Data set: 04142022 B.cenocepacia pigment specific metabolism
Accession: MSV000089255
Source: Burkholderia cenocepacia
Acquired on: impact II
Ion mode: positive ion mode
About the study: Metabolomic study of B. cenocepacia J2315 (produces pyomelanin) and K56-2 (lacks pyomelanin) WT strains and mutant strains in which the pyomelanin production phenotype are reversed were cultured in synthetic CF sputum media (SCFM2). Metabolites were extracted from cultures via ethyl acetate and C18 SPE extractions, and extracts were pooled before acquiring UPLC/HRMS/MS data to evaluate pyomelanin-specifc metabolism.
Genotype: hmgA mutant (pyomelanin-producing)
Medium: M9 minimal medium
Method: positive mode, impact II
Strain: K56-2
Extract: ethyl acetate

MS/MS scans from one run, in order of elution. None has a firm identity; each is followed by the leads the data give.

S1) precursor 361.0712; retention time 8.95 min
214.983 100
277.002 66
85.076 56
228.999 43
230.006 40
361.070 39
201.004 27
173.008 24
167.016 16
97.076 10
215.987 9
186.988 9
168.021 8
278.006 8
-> Small ions: 97.076 C5H9N2+, 85.076 C4H9N2+. No formula scored well. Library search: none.

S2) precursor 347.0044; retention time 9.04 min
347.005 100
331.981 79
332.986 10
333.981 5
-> Reads as inorganic or metal-containing ion. This scan alone may not settle the call.

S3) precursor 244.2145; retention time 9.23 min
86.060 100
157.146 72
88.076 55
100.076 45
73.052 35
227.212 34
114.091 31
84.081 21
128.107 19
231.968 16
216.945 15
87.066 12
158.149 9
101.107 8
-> Small ions: 101.107 C5H13N2+. No formula scored well. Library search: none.

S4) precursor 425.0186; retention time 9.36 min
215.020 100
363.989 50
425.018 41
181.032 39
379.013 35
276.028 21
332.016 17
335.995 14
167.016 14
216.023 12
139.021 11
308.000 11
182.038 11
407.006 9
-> Neutral losses: CH2O2 to 379.013. No formula scored well. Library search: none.

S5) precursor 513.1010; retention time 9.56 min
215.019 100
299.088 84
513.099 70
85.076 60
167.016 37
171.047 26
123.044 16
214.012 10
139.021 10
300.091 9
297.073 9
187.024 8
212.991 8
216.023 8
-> Small ions: 123.044 C7H7O2+, 85.076 C4H9N2+. No formula scored well. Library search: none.

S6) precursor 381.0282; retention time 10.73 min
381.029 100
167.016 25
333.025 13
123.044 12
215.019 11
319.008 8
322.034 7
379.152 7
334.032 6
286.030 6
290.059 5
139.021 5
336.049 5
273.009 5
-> Neutral losses: CH4S to 333.025. Small ions: 123.044 C7H7O2+. No formula scored well. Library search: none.

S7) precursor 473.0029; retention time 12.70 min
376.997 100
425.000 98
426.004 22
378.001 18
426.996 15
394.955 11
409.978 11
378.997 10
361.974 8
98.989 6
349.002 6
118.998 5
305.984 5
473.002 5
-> Neutral losses: CH2O2 to 426.996, CH4S to 425.000, C6H6 to 394.955. Tentative formulas, best first: C17H14ClN2O10S+ (100% of fragment height). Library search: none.
